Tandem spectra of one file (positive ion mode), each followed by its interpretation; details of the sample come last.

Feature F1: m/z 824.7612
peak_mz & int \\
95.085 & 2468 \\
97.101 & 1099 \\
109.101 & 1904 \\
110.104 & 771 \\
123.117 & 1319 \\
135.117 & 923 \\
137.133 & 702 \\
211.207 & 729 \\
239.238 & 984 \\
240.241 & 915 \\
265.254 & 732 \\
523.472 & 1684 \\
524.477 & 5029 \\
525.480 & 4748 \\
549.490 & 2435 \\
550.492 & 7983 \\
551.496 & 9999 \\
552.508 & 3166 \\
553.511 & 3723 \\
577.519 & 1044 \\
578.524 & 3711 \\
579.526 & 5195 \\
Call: Tentative composition C51H100NO6+. The selected precursor is its M+2 isotope peak. RT 28.0 min.

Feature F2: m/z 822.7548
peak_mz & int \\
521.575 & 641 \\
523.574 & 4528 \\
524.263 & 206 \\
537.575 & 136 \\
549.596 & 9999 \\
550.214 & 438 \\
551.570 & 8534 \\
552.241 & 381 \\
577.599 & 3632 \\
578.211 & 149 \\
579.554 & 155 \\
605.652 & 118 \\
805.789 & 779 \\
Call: Tentative composition C51H100NO6+. A better scan would help confirm this. RT 28.0 min.

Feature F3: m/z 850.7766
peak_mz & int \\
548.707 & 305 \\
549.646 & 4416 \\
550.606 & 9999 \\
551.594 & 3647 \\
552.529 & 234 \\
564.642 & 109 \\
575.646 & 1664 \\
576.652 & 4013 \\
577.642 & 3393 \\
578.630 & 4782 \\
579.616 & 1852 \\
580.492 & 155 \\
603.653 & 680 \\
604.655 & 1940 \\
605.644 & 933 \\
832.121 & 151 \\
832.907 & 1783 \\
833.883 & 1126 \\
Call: Tentative composition C53H102NO6+. The selected precursor is its M+2 isotope peak. RT 27.9 min.

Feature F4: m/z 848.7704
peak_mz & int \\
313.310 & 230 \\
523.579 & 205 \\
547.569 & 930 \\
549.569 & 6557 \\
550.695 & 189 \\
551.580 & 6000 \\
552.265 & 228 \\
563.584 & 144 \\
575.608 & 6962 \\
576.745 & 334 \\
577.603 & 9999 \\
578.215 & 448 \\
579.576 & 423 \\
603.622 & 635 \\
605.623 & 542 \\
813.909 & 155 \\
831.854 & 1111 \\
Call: Ion formula C53H102NO6+; adduct and structure open. A better scan would help confirm this. RT 28.1 min.

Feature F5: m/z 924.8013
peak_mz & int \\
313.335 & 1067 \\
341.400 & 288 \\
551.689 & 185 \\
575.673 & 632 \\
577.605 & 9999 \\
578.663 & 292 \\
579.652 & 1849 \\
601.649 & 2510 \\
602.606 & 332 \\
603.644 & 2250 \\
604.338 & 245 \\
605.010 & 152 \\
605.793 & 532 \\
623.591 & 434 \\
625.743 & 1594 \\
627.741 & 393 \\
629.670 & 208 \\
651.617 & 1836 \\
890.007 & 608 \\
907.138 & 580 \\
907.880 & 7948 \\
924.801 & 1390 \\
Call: Tentative composition C59H106NO6+. RT 28.1 min.

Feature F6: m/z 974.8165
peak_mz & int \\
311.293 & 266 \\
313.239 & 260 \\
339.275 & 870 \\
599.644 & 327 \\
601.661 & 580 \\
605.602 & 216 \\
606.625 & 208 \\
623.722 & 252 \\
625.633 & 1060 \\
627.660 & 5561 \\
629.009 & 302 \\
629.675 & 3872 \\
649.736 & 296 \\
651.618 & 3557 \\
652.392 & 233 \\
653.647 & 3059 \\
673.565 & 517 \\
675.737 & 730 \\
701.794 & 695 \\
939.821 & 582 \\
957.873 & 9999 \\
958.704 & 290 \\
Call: Tentative composition C63H108NO6+. RT 27.8 min.

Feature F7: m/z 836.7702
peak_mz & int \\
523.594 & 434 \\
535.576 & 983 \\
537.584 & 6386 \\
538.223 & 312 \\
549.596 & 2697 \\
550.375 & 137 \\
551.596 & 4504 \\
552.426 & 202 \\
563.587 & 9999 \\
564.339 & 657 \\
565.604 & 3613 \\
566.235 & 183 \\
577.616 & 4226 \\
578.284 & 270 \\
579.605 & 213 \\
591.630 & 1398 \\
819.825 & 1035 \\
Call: Ion formula C52H102NO6+; adduct and structure open. A better scan would help confirm this. RT 28.2 min.

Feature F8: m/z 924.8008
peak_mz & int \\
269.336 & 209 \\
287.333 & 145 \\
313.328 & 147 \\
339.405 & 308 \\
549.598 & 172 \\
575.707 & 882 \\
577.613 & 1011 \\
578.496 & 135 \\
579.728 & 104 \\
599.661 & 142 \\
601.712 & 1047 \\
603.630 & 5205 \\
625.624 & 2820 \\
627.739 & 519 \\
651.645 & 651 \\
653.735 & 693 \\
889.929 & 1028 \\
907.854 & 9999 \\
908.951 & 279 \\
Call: Tentative composition C59H106NO6+. Much of the strong signal is not assigned to this ion. RT 27.8 min.

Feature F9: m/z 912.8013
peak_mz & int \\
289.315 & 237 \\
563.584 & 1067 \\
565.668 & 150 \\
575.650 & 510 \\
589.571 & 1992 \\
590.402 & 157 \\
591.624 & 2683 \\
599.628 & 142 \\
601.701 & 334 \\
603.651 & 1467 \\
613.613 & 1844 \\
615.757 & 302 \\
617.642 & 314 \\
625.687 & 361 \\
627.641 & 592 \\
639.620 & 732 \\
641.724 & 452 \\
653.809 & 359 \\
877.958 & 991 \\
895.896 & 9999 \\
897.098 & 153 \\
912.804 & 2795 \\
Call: Tentative composition C58H106NO6+. RT 27.9 min.

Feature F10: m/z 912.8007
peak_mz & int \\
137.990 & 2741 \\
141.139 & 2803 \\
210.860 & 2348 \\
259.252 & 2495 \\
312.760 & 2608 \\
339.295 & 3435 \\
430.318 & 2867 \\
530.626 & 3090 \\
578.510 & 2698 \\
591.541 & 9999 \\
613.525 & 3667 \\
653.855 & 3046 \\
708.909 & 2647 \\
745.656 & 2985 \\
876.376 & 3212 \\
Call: Ion formula C58H106NO6+; adduct and structure open. RT 28.1 min.

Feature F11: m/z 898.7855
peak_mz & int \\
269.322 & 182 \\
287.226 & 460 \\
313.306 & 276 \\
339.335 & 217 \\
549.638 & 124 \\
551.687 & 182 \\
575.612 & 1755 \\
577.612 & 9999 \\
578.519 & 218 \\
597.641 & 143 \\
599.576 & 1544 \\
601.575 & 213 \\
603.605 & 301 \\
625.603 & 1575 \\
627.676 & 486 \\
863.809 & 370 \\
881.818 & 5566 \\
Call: Tentative composition C57H104NO6+. RT 27.9 min.

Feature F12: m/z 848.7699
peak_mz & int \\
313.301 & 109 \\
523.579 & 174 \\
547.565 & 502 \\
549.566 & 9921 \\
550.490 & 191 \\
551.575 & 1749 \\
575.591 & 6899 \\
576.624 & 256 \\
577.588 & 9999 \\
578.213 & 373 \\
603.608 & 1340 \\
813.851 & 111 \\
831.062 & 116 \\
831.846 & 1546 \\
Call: Tentative composition C53H102NO6+. RT 28.0 min.

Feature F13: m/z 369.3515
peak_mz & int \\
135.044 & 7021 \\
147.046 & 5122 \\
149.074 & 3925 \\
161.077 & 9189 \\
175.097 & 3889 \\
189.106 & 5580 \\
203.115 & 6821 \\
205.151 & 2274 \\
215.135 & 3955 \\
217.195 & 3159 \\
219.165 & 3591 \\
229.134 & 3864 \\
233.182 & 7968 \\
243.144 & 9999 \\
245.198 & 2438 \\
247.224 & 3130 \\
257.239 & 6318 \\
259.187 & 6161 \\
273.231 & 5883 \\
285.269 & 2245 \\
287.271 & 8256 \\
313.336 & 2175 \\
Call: Ion formula C27H45+; adduct and structure open. A better scan would help confirm this. Much of the strong signal is not assigned to this ion. RT 28.2 min.

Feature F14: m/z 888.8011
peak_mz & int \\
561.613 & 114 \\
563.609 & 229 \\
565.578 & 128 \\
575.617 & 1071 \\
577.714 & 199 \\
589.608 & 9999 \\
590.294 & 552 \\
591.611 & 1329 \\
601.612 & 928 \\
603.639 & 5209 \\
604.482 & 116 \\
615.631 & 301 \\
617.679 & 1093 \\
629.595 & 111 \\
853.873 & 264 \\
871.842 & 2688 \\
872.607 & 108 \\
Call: Tentative composition C56H106NO6+. A better scan would help confirm this. RT 28.2 min.

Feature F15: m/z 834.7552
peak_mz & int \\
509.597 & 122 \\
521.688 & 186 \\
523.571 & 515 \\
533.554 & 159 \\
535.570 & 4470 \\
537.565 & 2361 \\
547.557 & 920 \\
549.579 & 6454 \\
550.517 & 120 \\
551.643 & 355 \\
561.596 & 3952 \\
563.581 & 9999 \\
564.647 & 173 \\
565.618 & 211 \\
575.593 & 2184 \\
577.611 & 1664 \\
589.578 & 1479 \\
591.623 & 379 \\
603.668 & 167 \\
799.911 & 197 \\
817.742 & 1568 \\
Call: Tentative composition C52H100NO6+. A better scan would help confirm this. RT 27.8 min.

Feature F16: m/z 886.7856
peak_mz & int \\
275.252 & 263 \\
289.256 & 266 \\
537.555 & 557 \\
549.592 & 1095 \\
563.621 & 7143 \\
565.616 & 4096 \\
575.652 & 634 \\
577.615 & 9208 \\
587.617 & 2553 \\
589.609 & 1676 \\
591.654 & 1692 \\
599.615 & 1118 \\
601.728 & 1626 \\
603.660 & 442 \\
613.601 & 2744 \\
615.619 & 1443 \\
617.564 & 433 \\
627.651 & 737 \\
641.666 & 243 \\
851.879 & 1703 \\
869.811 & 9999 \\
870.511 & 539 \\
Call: Tentative composition C56H104NO6+. RT 28.0 min.

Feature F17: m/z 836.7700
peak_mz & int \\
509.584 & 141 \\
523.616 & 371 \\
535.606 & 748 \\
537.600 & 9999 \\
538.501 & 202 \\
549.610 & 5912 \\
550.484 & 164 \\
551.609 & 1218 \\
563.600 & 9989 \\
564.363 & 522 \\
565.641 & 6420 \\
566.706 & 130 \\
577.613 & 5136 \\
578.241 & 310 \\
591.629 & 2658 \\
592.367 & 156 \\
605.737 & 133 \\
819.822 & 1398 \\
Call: Ion formula C52H102NO6+; adduct and structure open. A better scan would help confirm this. RT 28.1 min.

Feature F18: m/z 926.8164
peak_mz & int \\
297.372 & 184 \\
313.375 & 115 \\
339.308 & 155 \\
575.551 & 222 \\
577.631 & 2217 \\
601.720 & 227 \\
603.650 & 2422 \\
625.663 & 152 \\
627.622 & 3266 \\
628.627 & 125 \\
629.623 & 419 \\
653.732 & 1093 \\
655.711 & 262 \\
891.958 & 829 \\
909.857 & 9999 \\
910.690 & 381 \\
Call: Tentative composition C59H108NO6+. Much of the strong signal is not assigned to this ion. RT 28.2 min.

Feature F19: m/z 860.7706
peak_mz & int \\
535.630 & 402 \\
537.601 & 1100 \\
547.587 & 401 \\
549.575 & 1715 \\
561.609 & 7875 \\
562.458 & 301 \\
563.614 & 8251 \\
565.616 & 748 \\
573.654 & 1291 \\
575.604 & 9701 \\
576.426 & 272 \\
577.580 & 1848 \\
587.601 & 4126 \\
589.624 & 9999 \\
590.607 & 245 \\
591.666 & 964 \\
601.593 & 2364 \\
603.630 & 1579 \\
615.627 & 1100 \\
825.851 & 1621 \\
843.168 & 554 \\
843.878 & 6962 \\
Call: Tentative composition C54H102NO6+. RT 27.8 min.

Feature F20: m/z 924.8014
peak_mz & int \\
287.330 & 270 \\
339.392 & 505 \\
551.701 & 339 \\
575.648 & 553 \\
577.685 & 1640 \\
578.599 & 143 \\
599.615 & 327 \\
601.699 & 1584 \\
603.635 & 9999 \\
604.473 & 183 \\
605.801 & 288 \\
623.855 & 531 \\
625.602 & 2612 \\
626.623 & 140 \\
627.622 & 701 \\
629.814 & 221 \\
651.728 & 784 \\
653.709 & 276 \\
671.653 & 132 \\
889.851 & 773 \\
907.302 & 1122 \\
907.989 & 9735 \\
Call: Tentative composition C59H106NO6+. RT 27.9 min.

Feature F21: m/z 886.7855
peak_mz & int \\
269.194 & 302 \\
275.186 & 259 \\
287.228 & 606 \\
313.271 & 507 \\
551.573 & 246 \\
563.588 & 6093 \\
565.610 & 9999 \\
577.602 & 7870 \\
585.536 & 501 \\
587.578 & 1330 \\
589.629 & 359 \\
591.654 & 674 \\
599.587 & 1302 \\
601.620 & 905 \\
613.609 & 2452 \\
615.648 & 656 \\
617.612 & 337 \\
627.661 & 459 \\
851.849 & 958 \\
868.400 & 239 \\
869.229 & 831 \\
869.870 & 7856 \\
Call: Tentative composition C56H104NO6+. RT 28.1 min.

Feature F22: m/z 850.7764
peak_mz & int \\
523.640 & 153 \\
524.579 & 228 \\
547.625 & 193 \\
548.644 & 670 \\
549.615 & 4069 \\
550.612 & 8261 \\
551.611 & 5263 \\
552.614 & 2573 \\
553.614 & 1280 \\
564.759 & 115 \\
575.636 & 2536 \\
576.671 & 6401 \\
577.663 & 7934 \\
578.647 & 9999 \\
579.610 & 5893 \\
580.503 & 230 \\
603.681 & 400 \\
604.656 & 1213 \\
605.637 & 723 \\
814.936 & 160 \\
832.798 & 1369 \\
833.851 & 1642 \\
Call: Ion formula C53H102NO6+; adduct and structure open. The selected precursor is its M+2 isotope peak. RT 28.0 min.

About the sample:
Organism or sample type: Homo sapiens
Acquired on: LTQ Orbitrap Velos
Time: 72 h
Strain: Huh7 cell line
Method: positive ion mode lipidomics, LC-MS/MS
Material: cultured cells (lipid extract)
Dose: 5 uM
Data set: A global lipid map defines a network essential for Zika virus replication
Keywords: lipidomics, Zika virus
Accession: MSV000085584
